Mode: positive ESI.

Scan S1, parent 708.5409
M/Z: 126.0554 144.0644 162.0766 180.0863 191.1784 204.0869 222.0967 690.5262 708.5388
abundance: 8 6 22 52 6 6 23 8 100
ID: Main product ions: 222.0967 C8H16NO6+, 180.0863 C6H14NO5+, 162.0766 C6H12NO4+. Tentatively Bacteriohopanetetrol carbapseudopentose ether, CC(CCC(O)C(O)C(O)COC1C(N)C(O)C(O)C1(O)CO)C1CCC2(C)C1CCC1(C)C2CCC2C3(C)CCCC(C)(C)C3CCC21C (C41H73NO8, [M+H]+). Likely class: Prenol lipids. Confidence 0.56. RT 15.8 min.
Candidates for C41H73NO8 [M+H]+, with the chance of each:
  Bacteriohopanetetrol carbapseudopentose ether, CC(CCC(O)C(O)C(O)COC1C(N)C(O)C(O)C1(O)CO)C1CCC2(C)C1CCC1(C)C2CCC2C3(C)CCCC(C)(C)C3CCC21C: 56%
  Bacteriohopanetetrol glucosamine, CC(CCC(O)C(O)C(O)COC1OC(CO)C(O)C(O)C1N)C1CCC2(C)C1CCC1(C)C2CCC2C3(C)CCCC(C)(C)C3CCC21C: 4%
  not listed: 40%

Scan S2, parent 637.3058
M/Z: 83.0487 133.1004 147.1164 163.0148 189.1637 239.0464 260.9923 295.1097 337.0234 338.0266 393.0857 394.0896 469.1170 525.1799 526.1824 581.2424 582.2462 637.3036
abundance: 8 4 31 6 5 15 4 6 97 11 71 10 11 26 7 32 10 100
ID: Assigned ions: 581.2424 C29H43O8P2+, 393.0857 C15H23O8P2+, 337.0234 C11H15O8P2+. Ion formula probably C33H51O8P2+. Confidence 0.58. RT 15.9 min.
Candidates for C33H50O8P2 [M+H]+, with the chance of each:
  CC(C)(C)c1ccc(OP2(=O)OCC3(CO2)COP(=O)(Oc2ccc(C(C)(C)C)cc2C(C)(C)C)OC3)c(C(C)(C)C)c1: 47%
  not listed: 53%

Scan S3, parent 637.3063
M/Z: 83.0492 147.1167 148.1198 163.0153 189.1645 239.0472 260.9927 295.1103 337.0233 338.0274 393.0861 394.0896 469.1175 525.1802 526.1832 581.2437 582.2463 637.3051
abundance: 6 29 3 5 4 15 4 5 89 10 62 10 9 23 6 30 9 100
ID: Fragment formulas: 581.2437 C29H43O8P2+, 393.0861 C15H23O8P2+, 337.0233 C11H15O8P2+, 147.1167 C11H15+. Ion formula probably C33H51O8P2+. Confidence 0.58. RT 15.9 min.
Candidates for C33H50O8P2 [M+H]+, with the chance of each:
  CC(C)(C)c1ccc(OP2(=O)OCC3(CO2)COP(=O)(Oc2ccc(C(C)(C)C)cc2C(C)(C)C)OC3)c(C(C)(C)C)c1: 47%
  not listed: 53%

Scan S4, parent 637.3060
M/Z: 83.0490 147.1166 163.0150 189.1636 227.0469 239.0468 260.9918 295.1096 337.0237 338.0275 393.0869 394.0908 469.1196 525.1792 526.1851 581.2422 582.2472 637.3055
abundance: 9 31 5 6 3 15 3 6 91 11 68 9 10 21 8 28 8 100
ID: Fragment formulas: 393.0869 C15H23O8P2+, 337.0237 C11H15O8P2+, 147.1166 C11H15+. C33H51O8P2+; most likely C33H50O8P2 as [M+H]+. No structure assigned. Likely class: Organic phosphoric acids and derivatives. Confidence 0.80. RT 15.9 min.
Candidates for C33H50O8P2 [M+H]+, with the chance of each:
  CC(C)(C)c1ccc(OP2(=O)OCC3(CO2)COP(=O)(Oc2ccc(C(C)(C)C)cc2C(C)(C)C)OC3)c(C(C)(C)C)c1: 48%
  not listed: 52%

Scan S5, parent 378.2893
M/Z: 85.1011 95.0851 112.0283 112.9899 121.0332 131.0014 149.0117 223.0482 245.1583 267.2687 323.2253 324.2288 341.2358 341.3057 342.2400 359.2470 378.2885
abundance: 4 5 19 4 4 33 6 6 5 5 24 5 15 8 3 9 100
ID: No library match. No confident formula. Low-mass fragments fit 95.0851 C7H11+, 85.1011 C6H13+. RT 16.2 min.

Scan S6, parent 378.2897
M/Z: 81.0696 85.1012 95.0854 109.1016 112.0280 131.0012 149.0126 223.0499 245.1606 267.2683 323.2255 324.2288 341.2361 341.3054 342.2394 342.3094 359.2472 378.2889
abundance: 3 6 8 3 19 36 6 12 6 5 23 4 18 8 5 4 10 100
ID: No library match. No confident formula. Low-mass fragments fit 95.0854 C7H11+, 85.1012 C6H13+, 81.0696 C6H9+. RT 16.3 min.

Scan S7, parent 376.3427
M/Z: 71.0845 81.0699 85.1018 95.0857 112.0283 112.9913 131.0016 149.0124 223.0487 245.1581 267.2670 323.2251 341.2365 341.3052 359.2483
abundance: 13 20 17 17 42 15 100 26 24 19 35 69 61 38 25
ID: Fragment formulas: 341.3052 C21H41O3+, 267.2670 C18H35O+, 85.1018 C6H13+, 81.0699 C6H9+. Composition C21H46NO4+; not identified further. Much of the strong signal is not assigned to this ion. RT 16.3 min.

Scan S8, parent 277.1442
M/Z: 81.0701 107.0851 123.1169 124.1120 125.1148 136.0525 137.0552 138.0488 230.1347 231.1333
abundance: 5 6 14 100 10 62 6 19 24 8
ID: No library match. No confident formula. Low-mass fragments fit 124.1120 C8H14N+, 123.1169 C9H15+, 107.0851 C8H11+. RT 16.3 min.

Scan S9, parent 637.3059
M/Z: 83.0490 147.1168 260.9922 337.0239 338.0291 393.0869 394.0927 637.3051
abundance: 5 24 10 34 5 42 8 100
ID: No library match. No confident formula. Low-mass fragments fit 147.1168 C11H15+, 83.0490 C5H7O+. RT 16.8 min.

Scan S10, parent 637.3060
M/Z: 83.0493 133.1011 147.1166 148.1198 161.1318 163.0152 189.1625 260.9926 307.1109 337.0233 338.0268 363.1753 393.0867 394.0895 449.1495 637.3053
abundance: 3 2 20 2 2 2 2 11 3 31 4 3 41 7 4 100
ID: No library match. No confident formula. Low-mass fragments fit 161.1318 C12H17+, 147.1166 C11H15+, 83.0493 C5H7O+. RT 16.9 min.

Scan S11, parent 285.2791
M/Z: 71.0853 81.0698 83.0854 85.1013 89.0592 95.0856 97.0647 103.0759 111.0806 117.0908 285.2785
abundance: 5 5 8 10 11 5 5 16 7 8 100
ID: Main product ions: 103.0759 C5H11O2+, 85.1013 C6H13+, 83.0854 C6H11+. [M+H]+ of C18H36O2; a weak lead is stearic acid, CCCCCCCCCCCCCCCCCC(=O)O or something close to it. Likely class: Fatty Acyls. Confidence 0.54. RT 17.2 min.
Candidates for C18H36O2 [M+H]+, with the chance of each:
  stearic acid, CCCCCCCCCCCCCCCCCC(=O)O: 54%
  7,15-dimethylhexadecanoic acid, CC(C)CCCCCCCC(C)CCCCCC(=O)O: 3%
  10,15-dimethylhexadecanoic acid, CC(C)CCCCC(C)CCCCCCCCC(=O)O: 3%
  not listed: 40%

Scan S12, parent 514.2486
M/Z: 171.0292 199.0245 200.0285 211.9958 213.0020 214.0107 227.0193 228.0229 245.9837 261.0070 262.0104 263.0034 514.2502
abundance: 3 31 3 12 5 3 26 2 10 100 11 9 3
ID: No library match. No confident formula. RT 17.3 min.

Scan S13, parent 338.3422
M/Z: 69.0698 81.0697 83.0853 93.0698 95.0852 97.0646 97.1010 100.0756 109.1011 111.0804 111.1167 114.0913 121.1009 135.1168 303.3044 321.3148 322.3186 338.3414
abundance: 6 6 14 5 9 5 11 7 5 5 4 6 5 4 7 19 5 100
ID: C22H44NO+; most likely C22H43NO as [M+H]+. No structure assigned. Likely class: Fatty Acyls. Confidence 0.96. RT 17.8 min.

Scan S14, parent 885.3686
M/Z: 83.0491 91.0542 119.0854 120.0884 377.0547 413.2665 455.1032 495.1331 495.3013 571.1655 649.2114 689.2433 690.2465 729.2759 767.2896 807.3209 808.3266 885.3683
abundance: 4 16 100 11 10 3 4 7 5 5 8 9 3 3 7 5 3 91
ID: Tentatively CC(C)(c1ccccc1)c1ccc(OP2(=O)OCC3(CO2)COP(=O)(Oc2ccc(C(C)(C)c4ccccc4)cc2C(C)(C)c2ccccc2)OC3)c(C(C)(C)c2ccccc2)c1 (C53H58O8P2, [M+H]+). This scan alone may not settle the call. Confidence 0.52. RT 17.9 min.
Candidates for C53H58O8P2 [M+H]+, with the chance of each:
  CC(C)(c1ccccc1)c1ccc(OP2(=O)OCC3(CO2)COP(=O)(Oc2ccc(C(C)(C)c4ccccc4)cc2C(C)(C)c2ccccc2)OC3)c(C(C)(C)c2ccccc2)c1: 52%
  not listed: 48%

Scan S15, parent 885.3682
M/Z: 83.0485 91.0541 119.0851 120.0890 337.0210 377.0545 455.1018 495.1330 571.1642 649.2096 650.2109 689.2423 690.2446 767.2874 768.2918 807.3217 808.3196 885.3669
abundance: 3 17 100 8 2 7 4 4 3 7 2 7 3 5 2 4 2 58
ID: Tentatively CC(C)(c1ccccc1)c1ccc(OP2(=O)OCC3(CO2)COP(=O)(Oc2ccc(C(C)(C)c4ccccc4)cc2C(C)(C)c2ccccc2)OC3)c(C(C)(C)c2ccccc2)c1 (C53H58O8P2, [M+H]+). This scan alone may not settle the call. Confidence 0.52. RT 17.9 min.
Candidates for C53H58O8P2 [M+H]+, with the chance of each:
  CC(C)(c1ccccc1)c1ccc(OP2(=O)OCC3(CO2)COP(=O)(Oc2ccc(C(C)(C)c4ccccc4)cc2C(C)(C)c2ccccc2)OC3)c(C(C)(C)c2ccccc2)c1: 52%
  not listed: 48%

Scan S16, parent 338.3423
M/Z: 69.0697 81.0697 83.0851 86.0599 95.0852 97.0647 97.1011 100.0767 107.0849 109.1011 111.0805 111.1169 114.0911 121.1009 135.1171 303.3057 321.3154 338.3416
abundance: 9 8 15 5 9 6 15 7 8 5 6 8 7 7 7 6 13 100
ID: Fragments: 321.3154 C22H41O+, 97.1011 C7H13+, 83.0851 C6H11+. C22H44NO+; most likely C22H43NO as [M+H]+. No structure assigned. Likely class: Fatty Acyls. Confidence 0.95. RT 18.0 min.

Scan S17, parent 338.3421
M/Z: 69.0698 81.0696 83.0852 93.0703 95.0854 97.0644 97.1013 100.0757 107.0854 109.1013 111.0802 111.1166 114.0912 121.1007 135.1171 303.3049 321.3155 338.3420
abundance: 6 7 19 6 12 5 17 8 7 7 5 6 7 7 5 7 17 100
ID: Fragment formulas: 321.3155 C22H41O+, 97.1013 C7H13+, 83.0852 C6H11+. C22H44NO+; most likely C22H43NO as [M+H]+. No structure assigned. Likely class: Fatty Acyls. Confidence 0.95. RT 18.0 min.

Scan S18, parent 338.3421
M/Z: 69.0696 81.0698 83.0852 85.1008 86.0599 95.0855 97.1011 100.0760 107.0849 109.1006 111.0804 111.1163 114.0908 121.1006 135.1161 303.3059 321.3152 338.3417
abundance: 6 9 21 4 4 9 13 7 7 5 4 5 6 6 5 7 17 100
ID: Assigned ions: 321.3152 C22H41O+, 97.1011 C7H13+, 95.0855 C7H11+, 83.0852 C6H11+. C22H44NO+; most likely C22H43NO as [M+H]+. No structure assigned. Likely class: Fatty Acyls. Confidence 0.95. RT 18.0 min.

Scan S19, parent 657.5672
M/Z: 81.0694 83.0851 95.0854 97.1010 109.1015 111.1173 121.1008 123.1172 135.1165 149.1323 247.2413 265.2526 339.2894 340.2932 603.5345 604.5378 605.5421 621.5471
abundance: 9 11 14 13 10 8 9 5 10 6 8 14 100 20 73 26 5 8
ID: Main product ions: 603.5345 C39H71O4+, 339.2894 C21H39O3+. Ion formula probably C39H77O7+. RT 18.9 min.

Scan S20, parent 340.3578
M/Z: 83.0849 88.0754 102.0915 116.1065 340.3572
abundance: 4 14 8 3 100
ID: Assigned ions: 102.0915 C5H12NO+, 88.0754 C4H10NO+. [M+H]+ of C22H45NO; a weak lead is Docosanamide, CCCCCCCCCCCCCCCCCCCCCC(N)=O or something close to it. Likely class: Fatty Acyls. Confidence 0.69. RT 19.0 min.
Candidates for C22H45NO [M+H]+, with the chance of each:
  Docosanamide, CCCCCCCCCCCCCCCCCCCCCC(N)=O: 69%
  amylamine-C17:0, CCCCCCCCCCCCCCCCC(=O)NCCCCC: 3%
  not listed: 28%

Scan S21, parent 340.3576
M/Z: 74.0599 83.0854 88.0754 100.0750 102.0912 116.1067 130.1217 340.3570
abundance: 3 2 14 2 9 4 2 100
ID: Main product ions: 130.1217 C7H16NO+, 116.1067 C6H14NO+, 102.0912 C5H12NO+, 88.0754 C4H10NO+, 83.0854 C6H11+, 74.0599 C3H8NO+. [M+H]+ of C22H45NO; a weak lead is Docosanamide, CCCCCCCCCCCCCCCCCCCCCC(N)=O or something close to it. Likely class: Fatty Acyls. Confidence 0.68. RT 19.1 min.
Candidates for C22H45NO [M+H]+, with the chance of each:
  Docosanamide, CCCCCCCCCCCCCCCCCCCCCC(N)=O: 68%
  amylamine-C17:0, CCCCCCCCCCCCCCCCC(=O)NCCCCC: 4%
  not listed: 28%

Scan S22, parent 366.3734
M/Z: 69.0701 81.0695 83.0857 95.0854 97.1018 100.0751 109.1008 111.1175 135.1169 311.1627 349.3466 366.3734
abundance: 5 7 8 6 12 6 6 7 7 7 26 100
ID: Assigned ions: 349.3466 C24H45O+, 97.1018 C7H13+, 83.0857 C6H11+. C24H48NO+; most likely C24H47NO as [M+H]+. No structure assigned. Confidence 0.91. RT 19.1 min.

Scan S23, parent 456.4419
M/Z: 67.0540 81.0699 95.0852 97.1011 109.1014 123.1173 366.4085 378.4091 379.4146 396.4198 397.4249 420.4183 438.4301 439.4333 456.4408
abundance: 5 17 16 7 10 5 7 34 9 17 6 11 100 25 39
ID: Peaks explained: 438.4301 C28H56NO2+, 378.4091 C26H52N+. Probably Cer 28:0;O2, C28H57NO3, as [M+H]+. Confidence 0.85. RT 19.2 min.

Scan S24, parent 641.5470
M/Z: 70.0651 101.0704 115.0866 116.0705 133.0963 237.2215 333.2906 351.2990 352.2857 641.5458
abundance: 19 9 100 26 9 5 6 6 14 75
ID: Fragment formulas: 116.0705 C5H10NO2+, 115.0866 C5H11N2O+. C37H73N2O6+; most likely C37H72N2O6 as [M+H]+. No structure assigned. Likely class: Carboxylic acids and derivatives. Confidence 0.84. RT 19.2 min.

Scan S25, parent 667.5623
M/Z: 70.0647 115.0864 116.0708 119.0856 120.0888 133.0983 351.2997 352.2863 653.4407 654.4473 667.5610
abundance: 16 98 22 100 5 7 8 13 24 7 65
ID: Assigned ions: 351.2997 C21H39N2O2+, 119.0856 C9H11+, 116.0708 C5H10NO2+, 115.0864 C5H11N2O+, 70.0647 C4H8N+. Ion formula probably C39H75N2O6+. Likely class: Carboxylic acids and derivatives. Confidence 0.75. RT 19.4 min.

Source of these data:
Organism: Burkholderia
Mass spectrometer: impact
Genotype: hmgA variant
Strain: Burkholderia cenocepacia K56-2
Extract: ethyl acetate
Medium: LB
Title: Burkholderia trimethoprim LB
Tags: Burkholderia, Trimethoprim
